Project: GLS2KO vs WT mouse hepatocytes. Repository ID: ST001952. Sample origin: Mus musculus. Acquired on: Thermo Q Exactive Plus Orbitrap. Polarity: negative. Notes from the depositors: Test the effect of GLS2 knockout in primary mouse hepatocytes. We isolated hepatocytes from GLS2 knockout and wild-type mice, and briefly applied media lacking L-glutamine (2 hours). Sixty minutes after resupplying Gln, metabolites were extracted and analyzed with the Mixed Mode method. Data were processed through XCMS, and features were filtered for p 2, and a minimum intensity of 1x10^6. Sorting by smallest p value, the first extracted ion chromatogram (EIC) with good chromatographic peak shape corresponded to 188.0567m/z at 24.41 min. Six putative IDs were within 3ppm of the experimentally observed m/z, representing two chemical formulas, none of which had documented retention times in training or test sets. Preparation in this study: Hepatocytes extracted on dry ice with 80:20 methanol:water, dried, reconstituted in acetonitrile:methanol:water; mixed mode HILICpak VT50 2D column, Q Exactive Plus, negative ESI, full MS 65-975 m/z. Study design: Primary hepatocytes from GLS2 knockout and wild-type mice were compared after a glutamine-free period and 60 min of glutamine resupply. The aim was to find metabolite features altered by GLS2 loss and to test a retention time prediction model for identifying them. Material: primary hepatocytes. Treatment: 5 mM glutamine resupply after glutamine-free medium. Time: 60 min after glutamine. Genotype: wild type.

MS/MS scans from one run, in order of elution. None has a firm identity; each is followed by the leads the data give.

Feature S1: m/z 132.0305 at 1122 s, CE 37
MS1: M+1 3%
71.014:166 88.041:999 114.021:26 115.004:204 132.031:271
Likely Aspartic acid, NC(CC(=O)O)C(=O)O (C4H7NO4, [M-H]-). Class: Carboxylic acids and derivatives.
Peak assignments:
  132.031 C4H6NO4- precursor
  115.004 C4H3O4- (NH3 lost)
  88.041 C3H6NO2- (CO2 lost)
  71.014 C3H3O2- (CH3NO2 lost)
Chance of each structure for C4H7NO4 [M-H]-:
  0.87 Aspartic acid, NC(CC(=O)O)C(=O)O
  0.13 none of these

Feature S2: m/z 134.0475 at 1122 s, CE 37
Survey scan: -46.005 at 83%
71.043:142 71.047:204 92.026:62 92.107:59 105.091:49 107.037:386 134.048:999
Ion formula C5H4N5-; adduct and structure open.

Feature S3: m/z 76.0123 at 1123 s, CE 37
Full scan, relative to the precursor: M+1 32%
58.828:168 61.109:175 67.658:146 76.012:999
Ion formula C2H3O3-; adduct and structure open. The selected precursor is its M+1 isotope peak.

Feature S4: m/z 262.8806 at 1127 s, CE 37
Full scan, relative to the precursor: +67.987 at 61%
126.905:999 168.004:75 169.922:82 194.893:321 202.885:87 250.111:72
Reads as inorganic or metal-containing ion.

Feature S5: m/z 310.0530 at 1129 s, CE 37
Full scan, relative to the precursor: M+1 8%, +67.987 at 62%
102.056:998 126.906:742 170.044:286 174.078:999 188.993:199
Formula: undetermined. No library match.

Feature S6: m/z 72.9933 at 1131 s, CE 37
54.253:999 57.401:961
Best ion formula, uncertain: C2HO3-. Possibly formed in the source. Some main peaks are unassigned, so the spectrum may be mixed.

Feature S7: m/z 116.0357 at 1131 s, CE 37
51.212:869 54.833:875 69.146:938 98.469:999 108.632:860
Best ion formula, uncertain: C4H6NO3-. This scan alone may not settle the call. Some main peaks are unassigned, so the spectrum may be mixed.

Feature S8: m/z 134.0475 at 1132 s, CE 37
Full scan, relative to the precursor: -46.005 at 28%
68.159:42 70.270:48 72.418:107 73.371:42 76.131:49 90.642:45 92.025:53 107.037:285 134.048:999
Ion formula C5H4N5-; adduct and structure open.
Peak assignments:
  134.048 C5H4N5- precursor
  107.037 C4H3N4- (HCN lost)
  92.025 C4H2N3- (CH2N2 lost)

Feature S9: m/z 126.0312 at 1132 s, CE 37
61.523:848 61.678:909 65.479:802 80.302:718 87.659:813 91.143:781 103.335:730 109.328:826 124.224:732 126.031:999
Best ion formula, uncertain: C4H4N3O2-. Another ion of the same compound would help confirm this. Some main peaks are unassigned, so the spectrum may be mixed. The spectrum may be mixed.

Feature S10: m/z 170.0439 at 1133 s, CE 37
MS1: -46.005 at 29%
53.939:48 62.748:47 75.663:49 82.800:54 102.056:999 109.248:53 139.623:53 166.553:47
Best ion formula, uncertain: C5H9NNaO4-. Another ion of the same compound would help confirm this.
Peak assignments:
  102.056 C4H8NO2- (CHNaO2 lost)

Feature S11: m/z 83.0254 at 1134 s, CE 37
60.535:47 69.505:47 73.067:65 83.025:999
Best ion formula, uncertain: C3H3N2O-. This scan alone may not settle the call.

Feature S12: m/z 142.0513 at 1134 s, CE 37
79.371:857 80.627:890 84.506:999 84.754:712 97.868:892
Ion formula C6H8NO3-; adduct and structure open. This scan alone may not settle the call. Some main peaks are unassigned, so the spectrum may be mixed.

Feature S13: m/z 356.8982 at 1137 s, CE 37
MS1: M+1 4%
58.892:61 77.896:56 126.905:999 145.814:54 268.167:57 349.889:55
Reads as inorganic or metal-containing ion.

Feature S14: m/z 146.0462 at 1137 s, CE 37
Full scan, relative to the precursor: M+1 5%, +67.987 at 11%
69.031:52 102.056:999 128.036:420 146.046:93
Tentatively glutamic acid, NC(CCC(=O)O)C(=O)O or a related isomer (C5H9NO4, [M-H]-).
Peak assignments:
  146.046 C5H8NO4- precursor
  128.036 C5H6NO3- (H2O lost)
  102.056 C4H8NO2- (CO2 lost)
Chance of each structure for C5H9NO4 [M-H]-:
  0.48 glutamic acid, NC(CCC(=O)O)C(=O)O
  0.15 threo-beta-Methylaspartic acid, CC(C(=O)O)C(N)C(=O)O
  0.06 3-Aminopentanedioic acid, NC(CC(=O)O)CC(=O)O
  0.31 none of these

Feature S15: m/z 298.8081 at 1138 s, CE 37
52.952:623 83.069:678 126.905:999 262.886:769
Reads as inorganic or metal-containing ion.

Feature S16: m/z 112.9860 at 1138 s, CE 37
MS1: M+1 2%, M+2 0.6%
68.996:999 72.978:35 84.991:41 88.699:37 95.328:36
Ion formula C2F3O2-; adduct and structure open. Class: Carboxylic acids and derivatives. Possibly formed in the source.
Peak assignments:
  84.991 CF3O- (CO lost)
  68.996 CF3- (CO2 lost)
